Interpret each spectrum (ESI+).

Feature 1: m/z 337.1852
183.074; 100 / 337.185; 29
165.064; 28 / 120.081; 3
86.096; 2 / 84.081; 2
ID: Formula candidates: C14H26N4NaO4+ (score 0.12, explains 86%). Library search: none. tR 1.3 min.

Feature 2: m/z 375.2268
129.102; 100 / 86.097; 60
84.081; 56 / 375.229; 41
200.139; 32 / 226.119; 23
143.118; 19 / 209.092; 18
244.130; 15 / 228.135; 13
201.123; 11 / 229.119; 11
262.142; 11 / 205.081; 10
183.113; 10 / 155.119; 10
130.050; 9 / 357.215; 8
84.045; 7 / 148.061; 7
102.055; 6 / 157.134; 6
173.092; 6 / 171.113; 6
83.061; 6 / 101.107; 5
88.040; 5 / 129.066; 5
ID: Fragments with one fitting formula: 155.119 C8H15N2O+, 143.118 C7H15N2O+, 130.050 C5H8NO3+, 129.102 C6H13N2O+, 102.055 C4H8NO2+, 86.097 C5H12N+, 84.081 C5H10N+, 84.045 C4H6NO+. Commonly read as 86.097 (leucine or isoleucine immonium), 84.081 (lysine or pipecolate immonium), though other structures fit. Formula candidates: C21H31N2O4+ (score 0.28, explains 72%). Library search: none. tR 0.7 min.

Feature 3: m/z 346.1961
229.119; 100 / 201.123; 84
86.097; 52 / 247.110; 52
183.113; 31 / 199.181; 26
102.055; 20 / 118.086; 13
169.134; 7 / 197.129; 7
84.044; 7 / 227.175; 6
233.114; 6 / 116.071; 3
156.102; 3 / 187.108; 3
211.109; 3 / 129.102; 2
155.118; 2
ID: Ion C15H28N3O6+, likely [M+H]+ of C15H27N3O6; structure open. This scan alone may not settle the call. tR 1.5 min.
Candidates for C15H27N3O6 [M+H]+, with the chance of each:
- Glu-Val-Val, CC(C)C(NC(=O)C(NC(=O)C(N)CCC(=O)O)C(C)C)C(=O)O: 33%
- Val-Glu-Val, CC(C)C(N)C(=O)NC(CCC(=O)O)C(=O)NC(C(=O)O)C(C)C: 3%
- not listed: 64%

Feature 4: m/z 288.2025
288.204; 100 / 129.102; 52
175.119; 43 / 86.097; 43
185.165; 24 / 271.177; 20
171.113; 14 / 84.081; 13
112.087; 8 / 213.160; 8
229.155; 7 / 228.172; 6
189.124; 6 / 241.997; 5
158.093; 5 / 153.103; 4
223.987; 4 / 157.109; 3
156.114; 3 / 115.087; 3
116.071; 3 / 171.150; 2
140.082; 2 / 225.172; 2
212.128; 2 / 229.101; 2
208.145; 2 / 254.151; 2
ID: Losses from the precursor: NH3 to 271.177. Fragment formulas: 185.165 C10H21N2O+, 175.119 C6H15N4O2+, 129.102 C6H13N2O+, 86.097 C5H12N+. Likely isoleucylarginine, CCC(C)C(N)C(=O)NC(CCCN=C(N)N)C(=O)O or a close isomer (C12H25N5O3, [M+H]+). Likely class: Carboxylic acids and derivatives. tR 0.6 min.
Candidates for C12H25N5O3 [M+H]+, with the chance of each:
- LR dipeptide, CC(C)CC(N)C(=O)NC(CCCN=C(N)N)C(=O)O: 24%
- isoleucylarginine, CCC(C)C(N)C(=O)NC(CCCN=C(N)N)C(=O)O: 13%
- not listed: 63%

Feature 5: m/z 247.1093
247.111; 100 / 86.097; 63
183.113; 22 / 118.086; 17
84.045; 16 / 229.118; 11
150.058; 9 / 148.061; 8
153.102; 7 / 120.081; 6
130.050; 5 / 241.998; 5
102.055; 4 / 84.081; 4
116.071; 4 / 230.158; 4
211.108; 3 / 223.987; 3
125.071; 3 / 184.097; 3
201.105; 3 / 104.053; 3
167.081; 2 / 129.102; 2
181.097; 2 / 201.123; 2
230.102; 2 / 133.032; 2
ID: Fragments: 183.113 C9H15N2O2+, 153.102 C8H13N2O+, 150.058 C5H12NO2S+, 118.086 C5H12NO2+, 86.097 C5H12N+, 84.045 C4H6NO+. Ion C10H19N2O3S+, likely [M+H]+ of C10H18N2O3S; structure open. Likely class: Carboxylic acids and derivatives. tR 0.5 min.

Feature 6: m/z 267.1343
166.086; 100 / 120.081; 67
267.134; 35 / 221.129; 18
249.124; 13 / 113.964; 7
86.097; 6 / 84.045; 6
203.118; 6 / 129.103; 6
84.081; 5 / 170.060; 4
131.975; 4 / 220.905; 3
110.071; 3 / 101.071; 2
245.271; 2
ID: Losses from the precursor: H2O to 249.124, CH2O2 to 221.129. Fragments: 221.129 C12H17N2O2+, 166.086 C9H12NO2+, 120.081 C8H10N+. Likely H-Thr-Phe-OH, CC(O)C(N)C(=O)NC(Cc1ccccc1)C(=O)O or a close isomer (C13H18N2O4, [M+H]+). Likely class: Carboxylic acids and derivatives. tR 1.2 min.
Candidates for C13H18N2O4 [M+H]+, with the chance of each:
- H-Thr-Phe-OH, CC(O)C(N)C(=O)NC(Cc1ccccc1)C(=O)O: 84%
- not listed: 16%

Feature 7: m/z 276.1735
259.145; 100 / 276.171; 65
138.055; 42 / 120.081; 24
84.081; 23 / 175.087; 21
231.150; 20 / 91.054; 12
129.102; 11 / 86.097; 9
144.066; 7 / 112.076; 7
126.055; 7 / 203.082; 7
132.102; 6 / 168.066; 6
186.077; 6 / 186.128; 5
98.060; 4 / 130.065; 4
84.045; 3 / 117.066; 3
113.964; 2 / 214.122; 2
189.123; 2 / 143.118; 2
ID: Fragments with one fitting formula: 132.102 C6H14NO2+, 129.102 C6H13N2O+, 120.081 C8H10N+, 112.076 C6H10NO+, 91.054 C7H7+, 86.097 C5H12N+, 84.081 C5H10N+. Commonly read as 120.081 (phenylalanine immonium), 84.081 (lysine or pipecolate immonium), though other structures fit. No confident formula. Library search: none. tR 0.8 min.

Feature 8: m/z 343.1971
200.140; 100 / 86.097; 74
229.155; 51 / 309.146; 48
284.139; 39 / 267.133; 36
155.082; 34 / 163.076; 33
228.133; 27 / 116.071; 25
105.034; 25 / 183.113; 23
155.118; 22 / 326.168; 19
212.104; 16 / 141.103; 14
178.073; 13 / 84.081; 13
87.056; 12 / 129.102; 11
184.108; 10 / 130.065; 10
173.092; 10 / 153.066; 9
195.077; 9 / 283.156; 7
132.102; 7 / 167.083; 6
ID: Formula candidates: C15H27N4O5+ (score 0.50, explains 76%). If right, neutral C15H26N4O5, [M+H]+. If C15H27N4O5+: fragments: 267.133 C13H19N2O4+, 229.155 C11H21N2O3+, 200.140 C9H18N3O2+, 163.076 C10H11O2+, 155.082 C7H11N2O2+, 86.097 C5H12N+. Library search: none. tR 1.5 min.

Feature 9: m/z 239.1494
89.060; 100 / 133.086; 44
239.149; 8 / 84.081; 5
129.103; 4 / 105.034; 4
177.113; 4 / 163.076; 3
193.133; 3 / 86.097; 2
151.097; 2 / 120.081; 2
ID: Assigned ions: 133.086 C6H13O3+, 89.060 C4H9O2+. Likely pentaethylene glycol, OCCOCCOCCOCCOCCO (C10H22O6, [M+H]+). Likely class: Organooxygen compounds. tR 0.9 min.
Candidates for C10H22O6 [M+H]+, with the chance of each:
- pentaethylene glycol, OCCOCCOCCOCCOCCO: 83%
- not listed: 17%

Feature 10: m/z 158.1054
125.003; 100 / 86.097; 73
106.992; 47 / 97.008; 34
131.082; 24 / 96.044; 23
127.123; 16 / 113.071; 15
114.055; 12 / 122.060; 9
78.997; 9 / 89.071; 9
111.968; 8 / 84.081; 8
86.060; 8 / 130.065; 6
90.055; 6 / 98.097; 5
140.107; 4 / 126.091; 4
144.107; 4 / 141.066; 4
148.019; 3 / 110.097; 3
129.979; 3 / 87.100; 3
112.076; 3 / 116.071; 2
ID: Fragments with one fitting formula: 131.082 C5H11N2O2+, 114.055 C5H8NO2+, 113.071 C5H9N2O+, 90.055 C3H8NO2+, 89.071 C3H9N2O+, 86.097 C5H12N+, 86.060 C4H8NO+, 84.081 C5H10N+. Commonly read as 86.097 (leucine or isoleucine immonium), though other structures fit. No confident formula. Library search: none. tR 1.3 min.

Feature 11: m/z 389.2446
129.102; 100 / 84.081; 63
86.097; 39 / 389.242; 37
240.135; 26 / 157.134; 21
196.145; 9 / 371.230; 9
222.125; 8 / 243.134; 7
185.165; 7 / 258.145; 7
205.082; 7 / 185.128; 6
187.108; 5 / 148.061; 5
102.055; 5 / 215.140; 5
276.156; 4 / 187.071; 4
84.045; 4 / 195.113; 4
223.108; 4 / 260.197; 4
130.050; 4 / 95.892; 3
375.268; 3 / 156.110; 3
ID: Best ion formula, uncertain: C22H33N2O4+. This scan alone may not settle the call. tR 0.7 min.

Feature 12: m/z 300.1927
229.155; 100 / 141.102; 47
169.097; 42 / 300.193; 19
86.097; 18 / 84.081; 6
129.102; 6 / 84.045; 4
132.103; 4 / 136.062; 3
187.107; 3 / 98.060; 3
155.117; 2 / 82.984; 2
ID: Tentatively Ala-Pro-Ile, CCC(C)C(NC(=O)C1CCCN1C(=O)C(C)N)C(=O)O or a related isomer (C14H25N3O4, [M+H]+). tR 1.4 min.
Candidates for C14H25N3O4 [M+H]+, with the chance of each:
- Ala-Pro-Ile, CCC(C)C(NC(=O)C1CCCN1C(=O)C(C)N)C(=O)O: 39%
- Ala-Pro-Leu, CC(C)CC(NC(=O)C1CCCN1C(=O)C(C)N)C(=O)O: 18%
- not listed: 43%

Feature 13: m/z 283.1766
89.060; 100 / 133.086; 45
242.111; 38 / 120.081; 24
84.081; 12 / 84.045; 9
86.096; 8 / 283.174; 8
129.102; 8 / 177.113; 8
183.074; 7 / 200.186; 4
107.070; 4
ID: Fragments with one fitting formula: 133.086 C6H13O3+, 129.102 C6H13N2O+, 120.081 C8H10N+, 89.060 C4H9O2+, 86.096 C5H12N+, 84.081 C5H10N+, 84.045 C4H6NO+. Commonly read as 133.086 (polyethylene glycol unit), 120.081 (phenylalanine immonium), 89.060 (polyethylene glycol unit), though other structures fit. No confident formula. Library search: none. tR 1.6 min.

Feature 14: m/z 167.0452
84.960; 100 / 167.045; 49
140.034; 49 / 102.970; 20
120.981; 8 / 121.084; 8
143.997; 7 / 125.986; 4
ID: Losses from the precursor: HCN to 140.034. Ion C7H7N2O3+, likely [M+H]+ of C7H6N2O3; structure open. Some main peaks are unassigned, so the spectrum may be mixed. tR 0.8 min.

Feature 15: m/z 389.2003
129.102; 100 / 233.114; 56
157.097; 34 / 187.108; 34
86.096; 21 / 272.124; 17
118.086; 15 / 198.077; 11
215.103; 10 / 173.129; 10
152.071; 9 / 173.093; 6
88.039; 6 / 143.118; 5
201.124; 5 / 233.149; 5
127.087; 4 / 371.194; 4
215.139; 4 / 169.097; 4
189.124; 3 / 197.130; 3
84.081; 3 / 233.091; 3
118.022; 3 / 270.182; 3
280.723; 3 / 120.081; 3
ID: Fragments with one fitting formula: 173.129 C8H17N2O2+, 173.093 C7H13N2O3+, 157.097 C7H13N2O2+, 152.071 C8H10NO2+, 129.102 C6H13N2O+, 118.086 C5H12NO2+, 88.039 C3H6NO2+, 86.096 C5H12N+. Commonly read as 86.096 (leucine or isoleucine immonium), though other structures fit. No confident formula. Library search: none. tR 1.6 min.

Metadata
Sample origin: Bacillus subtilis
Acquired on: Q Exactive
Dataset: Bacillus-Fungus interaction IV
